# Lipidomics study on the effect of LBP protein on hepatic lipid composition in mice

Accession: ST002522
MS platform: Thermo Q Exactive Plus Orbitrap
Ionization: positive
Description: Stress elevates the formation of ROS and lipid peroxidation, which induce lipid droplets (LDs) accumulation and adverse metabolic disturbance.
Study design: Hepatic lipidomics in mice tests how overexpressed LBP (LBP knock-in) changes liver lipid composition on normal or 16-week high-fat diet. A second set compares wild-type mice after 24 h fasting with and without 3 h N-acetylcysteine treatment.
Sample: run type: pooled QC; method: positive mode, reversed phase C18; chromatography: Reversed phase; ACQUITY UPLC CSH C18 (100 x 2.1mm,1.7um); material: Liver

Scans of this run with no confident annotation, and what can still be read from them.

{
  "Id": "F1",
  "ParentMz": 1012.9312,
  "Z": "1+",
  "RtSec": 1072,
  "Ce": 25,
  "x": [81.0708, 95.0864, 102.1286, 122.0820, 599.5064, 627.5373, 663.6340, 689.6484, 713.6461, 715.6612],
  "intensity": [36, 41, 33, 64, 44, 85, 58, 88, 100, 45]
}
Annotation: Assigned ions: 689.6484 C45H85O4+, 663.6340 C43H83O4+, 627.5373 C41H71O4+, 599.5064 C39H67O4+, 95.0864 C7H11+, 81.0708 C6H9+. Composition C65H122NO6+; not identified further. (p = 0.98)

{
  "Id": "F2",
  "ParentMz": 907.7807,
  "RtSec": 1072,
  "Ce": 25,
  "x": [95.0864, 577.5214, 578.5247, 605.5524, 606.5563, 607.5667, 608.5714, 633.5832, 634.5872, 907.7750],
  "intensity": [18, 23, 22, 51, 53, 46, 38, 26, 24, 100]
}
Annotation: Composition C57H104NaO6+; not identified further. A better scan would help confirm this. (p = 0.92) The spectrum may be mixed.

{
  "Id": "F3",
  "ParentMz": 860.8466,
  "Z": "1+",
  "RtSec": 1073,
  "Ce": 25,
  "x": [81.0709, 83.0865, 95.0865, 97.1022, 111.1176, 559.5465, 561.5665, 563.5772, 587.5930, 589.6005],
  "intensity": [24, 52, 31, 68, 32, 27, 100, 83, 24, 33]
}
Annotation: Assigned ions: 561.5665 C38H73O2+, 111.1176 C8H15+, 97.1022 C7H13+, 83.0865 C6H11+. Best ion formula, uncertain: C56H110NO4+. (p = 0.51)

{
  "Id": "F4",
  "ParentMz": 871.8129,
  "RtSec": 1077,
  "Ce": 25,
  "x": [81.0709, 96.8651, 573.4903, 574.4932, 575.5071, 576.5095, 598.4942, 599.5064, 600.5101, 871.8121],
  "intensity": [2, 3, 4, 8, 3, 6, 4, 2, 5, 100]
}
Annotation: Best ion formula, uncertain: C55H108NaO5+. This ion alone may not settle the call.

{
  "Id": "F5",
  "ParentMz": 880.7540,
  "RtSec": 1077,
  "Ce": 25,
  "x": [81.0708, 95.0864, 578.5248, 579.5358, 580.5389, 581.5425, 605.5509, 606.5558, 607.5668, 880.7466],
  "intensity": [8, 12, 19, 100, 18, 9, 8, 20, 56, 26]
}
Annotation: Small ions: 95.0864 C7H11+, 81.0708 C6H9+. The spectrum may be mixed.

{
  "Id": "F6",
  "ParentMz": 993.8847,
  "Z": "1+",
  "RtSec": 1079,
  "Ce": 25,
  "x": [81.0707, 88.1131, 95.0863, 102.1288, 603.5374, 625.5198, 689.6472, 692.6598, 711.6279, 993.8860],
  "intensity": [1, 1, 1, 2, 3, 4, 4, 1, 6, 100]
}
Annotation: Main product ions: 625.5198 C39H70NaO4+, 95.0863 C7H11+. Composition C63H118NaO6+; not identified further. (p = 0.97)

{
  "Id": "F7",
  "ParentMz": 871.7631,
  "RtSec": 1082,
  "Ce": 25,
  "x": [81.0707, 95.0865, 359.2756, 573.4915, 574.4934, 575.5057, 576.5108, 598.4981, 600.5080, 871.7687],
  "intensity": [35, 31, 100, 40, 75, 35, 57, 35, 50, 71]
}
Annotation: Best ion formula, uncertain: C55H100NO6+.

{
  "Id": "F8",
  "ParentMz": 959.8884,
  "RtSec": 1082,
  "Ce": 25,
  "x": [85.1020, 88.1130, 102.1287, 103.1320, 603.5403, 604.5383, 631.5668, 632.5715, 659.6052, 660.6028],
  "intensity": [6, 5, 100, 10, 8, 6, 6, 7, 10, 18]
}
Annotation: Composition C61H116NO6+; not identified further. The selected precursor is its M+1 isotope peak. (p = 0.95)

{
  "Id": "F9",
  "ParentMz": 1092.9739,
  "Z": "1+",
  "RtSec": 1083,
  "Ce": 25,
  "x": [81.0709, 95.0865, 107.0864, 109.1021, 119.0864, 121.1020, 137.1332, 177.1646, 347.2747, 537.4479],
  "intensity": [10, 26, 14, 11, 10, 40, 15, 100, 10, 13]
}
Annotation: Small ions: 137.1332 C10H17+, 119.0864 C9H11+, 109.1021 C8H13+, 107.0864 C8H11+, 95.0865 C7H11+, 81.0709 C6H9+.

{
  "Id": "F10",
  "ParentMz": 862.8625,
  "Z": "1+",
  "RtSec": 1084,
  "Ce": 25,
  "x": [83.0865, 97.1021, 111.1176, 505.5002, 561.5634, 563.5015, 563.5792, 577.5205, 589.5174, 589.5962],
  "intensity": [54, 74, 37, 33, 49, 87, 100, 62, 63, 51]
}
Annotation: Peaks explained: 589.5962 C40H77O2+, 563.5792 C38H75O2+, 561.5634 C38H73O2+, 111.1176 C8H15+, 97.1021 C7H13+, 83.0865 C6H11+. Best ion formula, uncertain: C56H112NO4+. (p = 0.66).
Candidates for C56H108O4 [M+NH4]+, with the chance of each: 38-[(Z)-octadec-9-enoyl]oxyoctatriacontanoic acid, CCCCCCCCC=CCCCCCCCC(=O)OCCCCCCCCCCCCCCCCCCCCCCCCCCCCCCCCCCCCCC(=O)O, p=0.11; 36-icos-13-enoyloxyhexatriacontanoic acid, CCCCCCC=CCCCCCCCCCCCC(=O)OCCCCCCCCCCCCCCCCCCCCCCCCCCCCCCCCCCCC(=O)O, p=0.06; 32-tetracos-15-enoyloxydotriacontanoic acid, CCCCCCCCC=CCCCCCCCCCCCCCC(=O)OCCCCCCCCCCCCCCCCCCCCCCCCCCCCCCCC(=O)O, p=0.05; 34-docos-13-enoyloxytetratriacontanoic acid, CCCCCCCCC=CCCCCCCCCCCCC(=O)OCCCCCCCCCCCCCCCCCCCCCCCCCCCCCCCCCC(=O)O, p=0.05; none of these, p=0.73

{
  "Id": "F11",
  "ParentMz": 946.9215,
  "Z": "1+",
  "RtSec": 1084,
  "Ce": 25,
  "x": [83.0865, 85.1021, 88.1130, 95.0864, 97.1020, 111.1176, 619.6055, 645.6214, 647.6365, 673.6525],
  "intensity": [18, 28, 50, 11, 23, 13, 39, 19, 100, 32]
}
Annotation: Main product ions: 673.6525 C45H85O3+, 647.6365 C43H83O3+, 645.6214 C43H81O3+, 619.6055 C41H79O3+, 97.1020 C7H13+, 85.1021 C6H13+. Best ion formula, uncertain: C61H120NO5+. (p = 0.69)

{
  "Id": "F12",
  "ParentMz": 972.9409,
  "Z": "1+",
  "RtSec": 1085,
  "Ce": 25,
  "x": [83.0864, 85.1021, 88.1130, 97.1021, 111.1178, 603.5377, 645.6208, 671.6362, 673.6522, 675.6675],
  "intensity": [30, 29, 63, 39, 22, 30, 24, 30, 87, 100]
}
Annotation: Best ion formula, uncertain: C63H122NO5+. This ion alone may not settle the call. (p = 0.80)

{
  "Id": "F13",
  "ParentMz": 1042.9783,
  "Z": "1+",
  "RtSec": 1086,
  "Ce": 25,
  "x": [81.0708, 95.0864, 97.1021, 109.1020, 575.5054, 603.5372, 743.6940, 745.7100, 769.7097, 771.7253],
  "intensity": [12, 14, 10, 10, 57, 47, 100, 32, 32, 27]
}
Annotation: Peaks explained: 745.7100 C49H93O4+, 603.5372 C39H71O4+, 109.1020 C8H13+, 97.1021 C7H13+, 95.0864 C7H11+, 81.0708 C6H9+. Composition C67H128NO6+; not identified further.

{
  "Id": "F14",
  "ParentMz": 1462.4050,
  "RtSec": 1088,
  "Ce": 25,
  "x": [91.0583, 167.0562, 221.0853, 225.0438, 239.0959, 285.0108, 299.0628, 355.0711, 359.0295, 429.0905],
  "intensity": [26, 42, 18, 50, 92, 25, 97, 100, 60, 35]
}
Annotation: Reads as siloxane background ion. (p = 0.95) The spectrum may be mixed.

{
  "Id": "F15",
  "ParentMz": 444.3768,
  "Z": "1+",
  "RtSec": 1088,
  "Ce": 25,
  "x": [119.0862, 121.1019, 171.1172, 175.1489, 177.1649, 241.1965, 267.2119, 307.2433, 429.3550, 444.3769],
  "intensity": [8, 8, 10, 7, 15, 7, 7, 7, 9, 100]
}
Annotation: Small ions: 119.0862 C9H11+.

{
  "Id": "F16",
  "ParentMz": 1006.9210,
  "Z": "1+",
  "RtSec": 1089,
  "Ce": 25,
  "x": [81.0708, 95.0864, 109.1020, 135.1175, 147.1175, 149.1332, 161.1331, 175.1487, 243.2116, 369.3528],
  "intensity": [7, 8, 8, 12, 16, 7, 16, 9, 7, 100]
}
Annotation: Small ions: 161.1331 C12H17+, 149.1332 C11H17+, 147.1175 C11H15+, 135.1175 C10H15+, 109.1020 C8H13+, 95.0864 C7H11+, 81.0708 C6H9+.

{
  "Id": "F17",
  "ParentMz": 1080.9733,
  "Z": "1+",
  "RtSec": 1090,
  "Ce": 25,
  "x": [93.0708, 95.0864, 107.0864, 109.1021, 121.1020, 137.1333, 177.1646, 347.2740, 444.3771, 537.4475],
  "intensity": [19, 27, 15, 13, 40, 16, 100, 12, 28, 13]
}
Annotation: Small ions: 137.1333 C10H17+, 109.1021 C8H13+, 107.0864 C8H11+, 95.0864 C7H11+, 93.0708 C7H9+.

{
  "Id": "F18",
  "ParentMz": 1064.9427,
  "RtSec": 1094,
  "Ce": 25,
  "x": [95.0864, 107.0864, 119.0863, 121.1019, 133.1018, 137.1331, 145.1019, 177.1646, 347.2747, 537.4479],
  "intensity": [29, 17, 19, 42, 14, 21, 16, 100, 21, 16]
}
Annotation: Small ions: 145.1019 C11H13+, 137.1331 C10H17+, 133.1018 C10H13+, 119.0863 C9H11+, 107.0864 C8H11+, 95.0864 C7H11+.

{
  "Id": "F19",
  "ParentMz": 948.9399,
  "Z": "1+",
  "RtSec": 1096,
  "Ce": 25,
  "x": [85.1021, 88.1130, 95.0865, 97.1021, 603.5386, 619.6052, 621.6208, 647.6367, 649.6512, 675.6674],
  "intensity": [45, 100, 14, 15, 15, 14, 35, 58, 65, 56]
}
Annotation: Small ions: 97.1021 C7H13+, 95.0865 C7H11+, 88.1130 C5H14N+, 85.1021 C6H13+.

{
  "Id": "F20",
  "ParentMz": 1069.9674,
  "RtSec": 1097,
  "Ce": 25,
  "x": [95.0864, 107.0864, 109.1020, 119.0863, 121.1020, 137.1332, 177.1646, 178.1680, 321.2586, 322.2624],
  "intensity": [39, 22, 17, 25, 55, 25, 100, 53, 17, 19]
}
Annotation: Small ions: 137.1332 C10H17+, 119.0863 C9H11+, 109.1020 C8H13+, 107.0864 C8H11+, 95.0864 C7H11+.

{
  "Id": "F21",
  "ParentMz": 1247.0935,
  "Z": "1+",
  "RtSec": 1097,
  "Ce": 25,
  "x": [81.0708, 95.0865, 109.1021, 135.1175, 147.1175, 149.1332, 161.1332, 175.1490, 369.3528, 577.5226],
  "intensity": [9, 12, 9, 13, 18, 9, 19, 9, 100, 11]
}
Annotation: Small ions: 161.1332 C12H17+, 149.1332 C11H17+, 147.1175 C11H15+, 135.1175 C10H15+, 109.1021 C8H13+, 95.0865 C7H11+, 81.0708 C6H9+.

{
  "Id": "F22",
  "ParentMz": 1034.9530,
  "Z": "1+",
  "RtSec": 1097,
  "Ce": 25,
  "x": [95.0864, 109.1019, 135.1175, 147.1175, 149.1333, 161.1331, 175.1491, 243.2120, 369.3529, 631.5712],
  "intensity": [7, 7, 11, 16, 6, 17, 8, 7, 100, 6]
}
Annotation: Small ions: 161.1331 C12H17+, 149.1333 C11H17+, 147.1175 C11H15+, 135.1175 C10H15+, 109.1019 C8H13+, 95.0864 C7H11+.

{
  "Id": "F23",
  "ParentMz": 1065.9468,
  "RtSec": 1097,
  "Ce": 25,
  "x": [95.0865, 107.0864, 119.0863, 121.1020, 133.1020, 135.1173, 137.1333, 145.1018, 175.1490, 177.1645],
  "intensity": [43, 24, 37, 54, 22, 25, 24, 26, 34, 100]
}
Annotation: Small ions: 145.1018 C11H13+, 137.1333 C10H17+, 135.1173 C10H15+, 133.1020 C10H13+, 119.0863 C9H11+, 107.0864 C8H11+, 95.0865 C7H11+.

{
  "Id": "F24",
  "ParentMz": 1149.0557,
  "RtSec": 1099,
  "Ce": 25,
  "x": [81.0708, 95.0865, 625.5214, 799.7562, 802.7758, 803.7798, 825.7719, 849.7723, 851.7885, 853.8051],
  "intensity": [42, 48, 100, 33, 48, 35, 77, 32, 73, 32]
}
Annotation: Composition C73H139NNaO6+; not identified further. This ion alone may not settle the call. (p = 0.96)

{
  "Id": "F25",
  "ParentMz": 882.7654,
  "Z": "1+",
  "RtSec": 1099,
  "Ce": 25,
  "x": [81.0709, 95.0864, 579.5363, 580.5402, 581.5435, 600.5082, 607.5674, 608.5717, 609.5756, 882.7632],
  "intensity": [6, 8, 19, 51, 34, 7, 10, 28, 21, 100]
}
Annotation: Composition C55H102NaO6+; not identified further. The selected precursor is its M+1 isotope peak. The spectrum may be mixed.

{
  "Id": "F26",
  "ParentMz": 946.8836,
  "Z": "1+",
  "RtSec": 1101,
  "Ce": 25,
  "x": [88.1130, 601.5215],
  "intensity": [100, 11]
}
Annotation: Best ion formula, uncertain: C60H116NO6+. The call may need more than this one scan. (p = 0.69)

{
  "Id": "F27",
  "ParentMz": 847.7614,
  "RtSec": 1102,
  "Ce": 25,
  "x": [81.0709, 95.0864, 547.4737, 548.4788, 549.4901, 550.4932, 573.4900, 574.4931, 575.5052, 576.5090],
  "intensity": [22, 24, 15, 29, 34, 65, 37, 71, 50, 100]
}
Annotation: Composition C53H100NO6+; not identified further. The selected precursor is its M+1 isotope peak.

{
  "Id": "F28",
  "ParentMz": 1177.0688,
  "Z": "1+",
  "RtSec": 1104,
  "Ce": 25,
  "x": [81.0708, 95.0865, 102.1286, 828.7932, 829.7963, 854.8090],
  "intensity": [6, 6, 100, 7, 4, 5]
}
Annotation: Small ions: 102.1286 C6H16N+, 95.0865 C7H11+, 81.0708 C6H9+.

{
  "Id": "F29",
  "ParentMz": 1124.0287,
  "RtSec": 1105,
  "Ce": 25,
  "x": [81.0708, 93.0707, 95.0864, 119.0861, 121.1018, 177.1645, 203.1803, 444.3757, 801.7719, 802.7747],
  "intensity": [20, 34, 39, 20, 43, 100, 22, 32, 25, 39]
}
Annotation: Small ions: 119.0861 C9H11+, 95.0864 C7H11+, 93.0707 C7H9+, 81.0708 C6H9+.

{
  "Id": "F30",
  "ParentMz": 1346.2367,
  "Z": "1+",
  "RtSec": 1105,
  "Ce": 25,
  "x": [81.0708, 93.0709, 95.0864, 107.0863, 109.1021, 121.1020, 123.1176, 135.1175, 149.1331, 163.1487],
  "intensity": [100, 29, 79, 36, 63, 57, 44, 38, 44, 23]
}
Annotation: Small ions: 149.1331 C11H17+, 135.1175 C10H15+, 123.1176 C9H15+, 109.1021 C8H13+, 107.0863 C8H11+, 95.0864 C7H11+, 93.0709 C7H9+, 81.0708 C6H9+.

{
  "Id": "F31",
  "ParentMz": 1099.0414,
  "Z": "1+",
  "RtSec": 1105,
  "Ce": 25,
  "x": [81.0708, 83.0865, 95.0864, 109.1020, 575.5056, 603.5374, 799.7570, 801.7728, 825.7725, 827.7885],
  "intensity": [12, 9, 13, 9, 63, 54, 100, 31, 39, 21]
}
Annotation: Fragment formulas: 827.7885 C55H103O4+, 801.7728 C53H101O4+, 109.1020 C8H13+, 95.0864 C7H11+, 83.0865 C6H11+, 81.0708 C6H9+. Composition C71H136NO6+; not identified further.

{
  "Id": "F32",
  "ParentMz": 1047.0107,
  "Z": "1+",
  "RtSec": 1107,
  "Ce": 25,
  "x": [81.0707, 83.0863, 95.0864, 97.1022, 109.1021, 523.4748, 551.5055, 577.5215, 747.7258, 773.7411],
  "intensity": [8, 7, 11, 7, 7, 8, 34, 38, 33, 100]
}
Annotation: Small ions: 109.1021 C8H13+, 97.1022 C7H13+, 95.0864 C7H11+, 83.0863 C6H11+, 81.0707 C6H9+.

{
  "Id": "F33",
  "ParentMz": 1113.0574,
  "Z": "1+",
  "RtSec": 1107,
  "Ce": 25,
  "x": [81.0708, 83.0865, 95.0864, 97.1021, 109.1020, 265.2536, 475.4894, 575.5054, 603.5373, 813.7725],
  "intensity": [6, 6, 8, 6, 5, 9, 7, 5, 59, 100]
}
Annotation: Fragments: 475.4894 C33H63O+, 95.0864 C7H11+, 83.0865 C6H11+, 81.0708 C6H9+. Composition C72H138NO6+; not identified further.

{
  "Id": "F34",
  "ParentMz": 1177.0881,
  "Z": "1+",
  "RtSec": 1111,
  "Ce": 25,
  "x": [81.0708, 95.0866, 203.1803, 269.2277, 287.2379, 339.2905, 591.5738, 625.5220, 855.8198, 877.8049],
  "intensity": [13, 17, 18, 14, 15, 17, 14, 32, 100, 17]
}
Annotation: Fragment formulas: 203.1803 C15H23+, 95.0866 C7H11+. Composition C77H142NO6+; not identified further.
